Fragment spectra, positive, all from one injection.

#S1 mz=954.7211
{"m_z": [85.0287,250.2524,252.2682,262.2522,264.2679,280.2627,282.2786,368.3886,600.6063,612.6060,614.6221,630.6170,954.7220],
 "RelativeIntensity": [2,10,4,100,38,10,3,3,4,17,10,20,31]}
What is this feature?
Tentatively the lipid Hex2Cer 42:2;O2 (C54H101NO13, [M+H-H2O]+). Elutes at 774 s. CE 25.
Peaks: 954.7220: precursor | 630.6170: C42H80NO2+ | 614.6221: C42H80NO+ | 600.6063: C41H78NO+ | 264.2679: C18H34N+ | 262.2522: C18H32N+ | 250.2524: C17H32N+

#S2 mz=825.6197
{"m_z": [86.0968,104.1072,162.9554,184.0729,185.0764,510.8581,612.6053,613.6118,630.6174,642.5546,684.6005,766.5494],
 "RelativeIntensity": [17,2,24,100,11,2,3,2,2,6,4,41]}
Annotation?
Best ion formula, uncertain: C47H87NO8P+. Elutes at 774 s. CE 25.

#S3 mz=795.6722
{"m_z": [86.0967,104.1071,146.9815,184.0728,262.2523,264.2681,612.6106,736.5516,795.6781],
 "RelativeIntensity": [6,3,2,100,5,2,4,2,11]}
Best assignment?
Best ion formula, uncertain: C47H92N2O5P+. This ion alone may not settle the call. Elutes at 775 s. CE 25.
Peaks: 795.6781: precursor | 262.2523: C18H32N+ | 184.0728: C5H15NO4P+ | 86.0967: C5H12N+

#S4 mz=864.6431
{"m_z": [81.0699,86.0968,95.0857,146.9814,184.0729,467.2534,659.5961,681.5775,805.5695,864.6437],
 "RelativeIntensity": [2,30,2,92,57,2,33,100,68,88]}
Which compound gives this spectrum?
Best ion formula, uncertain: C48H92NNaO8P+. Elutes at 775 s. CE 25.
Peaks: 864.6437: precursor | 146.9814: C2H5NaO4P+ | 86.0968: C5H12N+

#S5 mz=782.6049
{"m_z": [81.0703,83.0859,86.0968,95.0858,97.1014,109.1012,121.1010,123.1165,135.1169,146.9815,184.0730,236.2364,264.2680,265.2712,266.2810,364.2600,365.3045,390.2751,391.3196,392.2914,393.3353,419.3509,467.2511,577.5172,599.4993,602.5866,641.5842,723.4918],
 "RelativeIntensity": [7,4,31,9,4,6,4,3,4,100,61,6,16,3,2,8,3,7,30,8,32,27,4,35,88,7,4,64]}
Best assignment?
Best ion formula, uncertain: C45H85NO7P+. The spectrum may be mixed. Elutes at 776 s. CE 25.

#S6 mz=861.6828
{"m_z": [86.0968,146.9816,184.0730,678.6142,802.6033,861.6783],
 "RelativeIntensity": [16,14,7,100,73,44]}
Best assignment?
Best ion formula, uncertain: C49H95N2NaO6P+. This ion alone may not settle the call. Elutes at 779 s. CE 25.

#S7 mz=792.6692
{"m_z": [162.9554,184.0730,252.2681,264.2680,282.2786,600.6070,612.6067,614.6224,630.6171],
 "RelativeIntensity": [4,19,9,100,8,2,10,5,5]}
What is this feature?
Probably HexCer 42:2;O2, C48H91NO8, as [M+H-H2O]+. Elutes at 779 s. CE 25.
Peaks: 630.6171: C42H80NO2+ | 614.6224: C42H80NO+ | 612.6067: C42H78NO+ | 282.2786: C18H36NO+ | 264.2680: C18H34N+ | 252.2681: C17H34N+ | 184.0730: C9H12O4+•

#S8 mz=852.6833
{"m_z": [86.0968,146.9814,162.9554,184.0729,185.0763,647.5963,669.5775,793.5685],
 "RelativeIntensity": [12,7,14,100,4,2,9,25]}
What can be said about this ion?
Likely formula C50H94NO7P ([M+H]+, ion C50H95NO7P+). The spectrum may be mixed. Elutes at 779 s. CE 25.
Peaks: 184.0729: C5H15NO4P+ | 86.0968: C5H12N+

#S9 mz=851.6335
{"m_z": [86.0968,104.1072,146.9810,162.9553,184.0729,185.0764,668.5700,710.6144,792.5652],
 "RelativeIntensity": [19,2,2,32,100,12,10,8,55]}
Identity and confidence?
Best ion formula, uncertain: C49H89NO8P+. What was isolated is the M+1 isotope of that ion. Elutes at 780 s. CE 25.

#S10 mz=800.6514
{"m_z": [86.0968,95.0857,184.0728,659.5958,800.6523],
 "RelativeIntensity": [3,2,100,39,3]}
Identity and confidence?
Probably PC O-38:2, C46H90NO7P, as [M+H]+. The spectrum may be mixed. Elutes at 780 s. CE 25.
Peaks: 800.6523: precursor | 659.5958: C43H79O4+ | 184.0728: C5H15NO4P+

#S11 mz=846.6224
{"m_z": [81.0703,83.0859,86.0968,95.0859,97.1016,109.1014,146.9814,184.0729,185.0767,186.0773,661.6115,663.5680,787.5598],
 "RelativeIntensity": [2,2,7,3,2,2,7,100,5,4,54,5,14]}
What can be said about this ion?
Likely formula C46H88NO10P ([M+H]+, ion C46H89NO10P+). Elutes at 781 s. CE 25.
Peaks: 663.5680: C38H80O6P+ | 661.6115: C43H81O4+ | 184.0729: C5H15NO4P+ | 86.0968: C5H12N+

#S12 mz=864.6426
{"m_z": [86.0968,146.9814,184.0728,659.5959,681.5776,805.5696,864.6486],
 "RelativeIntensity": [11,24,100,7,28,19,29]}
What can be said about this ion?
Best ion formula, uncertain: C48H92NNaO8P+. Elutes at 781 s. CE 25.
Peaks: 864.6486: precursor | 681.5776: C43H78NaO4+ | 146.9814: C2H5NaO4P+ | 86.0968: C5H12N+

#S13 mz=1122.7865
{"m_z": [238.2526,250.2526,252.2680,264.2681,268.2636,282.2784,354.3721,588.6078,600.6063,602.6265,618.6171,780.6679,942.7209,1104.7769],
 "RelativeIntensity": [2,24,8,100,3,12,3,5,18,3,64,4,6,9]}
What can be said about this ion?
Likely formula C59H111NO18 ([M+H]+, ion C59H112NO18+). Elutes at 782 s. CE 25.
Peaks: 1104.7769: C59H110NO17+ loss of H2O | 618.6171: C41H80NO2+ | 282.2784: C18H36NO+ | 264.2681: C18H34N+ | 252.2680: C17H34N+ | 250.2526: C17H32N+
Possible structures for C59H111NO18 [M+H]+ (probability): CCCCCCCCCCCCCC=CC(O)C(COC1OC(CO)C(OC2OC(CO)C(OC3OC(CO)C(O)C(O)C3O)C(O)C2O)C(O)C1O)NC(=O)CCCCCCCCCCCCCCCCCCCCCC 0.12 | iGb3Cer d18:1/23:0, CCCCCCCCCCCCCC=CC(O)C(COC1OC(CO)C(OC2OC(CO)C(O)C(OC3OC(CO)C(O)C(O)C3O)C2O)C(O)C1O)NC(=O)CCCCCCCCCCCCCCCCCCCCCC 0.10 | CCCCCCCCCCCCCC=CC(O)C(COC1OC(COC2OC(CO)C(OC3OC(CO)C(O)C(O)C3O)C(O)C2O)C(O)C(O)C1O)NC(=O)CCCCCCCCCCCCCCCCCCCCCC (in silico) 0.09 | CCCCCCCCCCCCCCC=CC(O)C(COC1OC(COC2OC(CO)C(OC3OC(CO)C(O)C(O)C3O)C(O)C2O)C(O)C(O)C1O)NC(=O)CCCCCCCCCCCCCCCCCCCCC 0.03 | not listed 0.66

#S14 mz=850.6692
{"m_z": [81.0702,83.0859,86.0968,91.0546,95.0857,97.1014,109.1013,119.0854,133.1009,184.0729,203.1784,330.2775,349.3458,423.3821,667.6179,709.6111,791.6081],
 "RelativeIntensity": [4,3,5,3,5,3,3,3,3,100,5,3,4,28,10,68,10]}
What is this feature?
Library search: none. No formula scored well. Fragments with one fitting formula: 95.0857 C7H11+, 86.0968 C5H12N+. The spectrum may be mixed. Elutes at 783 s. CE 25.

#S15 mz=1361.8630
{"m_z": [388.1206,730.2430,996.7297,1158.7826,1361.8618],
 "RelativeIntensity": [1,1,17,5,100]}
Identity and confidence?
Likely formula C68H126N2O23 ([M+Na]+, ion C68H126N2NaO23+). Elutes at 783 s. CE 25.
Possible structures for C68H126N2O23 [M+Na]+ (probability): iGb4Cer d18:1/24:0, CCCCCCCCCCCCCC=CC(O)C(COC1OC(CO)C(OC2OC(CO)C(O)C(OC3OC(CO)C(O)C(OC4OC(CO)C(O)C(O)C4NC(C)=O)C3O)C2O)C(O)C1O)NC(=O)CCCCCCCCCCCCCCCCCCCCCCC 0.05 | Gb4Cer d18:1/24:0, CCCCCCCCCCCCCC=CC(O)C(COC1OC(CO)C(OC2OC(CO)C(OC3OC(CO)C(O)C(OC4OC(CO)C(O)C(O)C4NC(C)=O)C3O)C(O)C2O)C(O)C1O)NC(=O)CCCCCCCCCCCCCCCCCCCCCCC 0.05 | not listed 0.90

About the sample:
Species: Homo sapiens
Acquired on: ABI Sciex 6600 TripleTOF
Genotype: wild type
Material: Cultured cells
Strain: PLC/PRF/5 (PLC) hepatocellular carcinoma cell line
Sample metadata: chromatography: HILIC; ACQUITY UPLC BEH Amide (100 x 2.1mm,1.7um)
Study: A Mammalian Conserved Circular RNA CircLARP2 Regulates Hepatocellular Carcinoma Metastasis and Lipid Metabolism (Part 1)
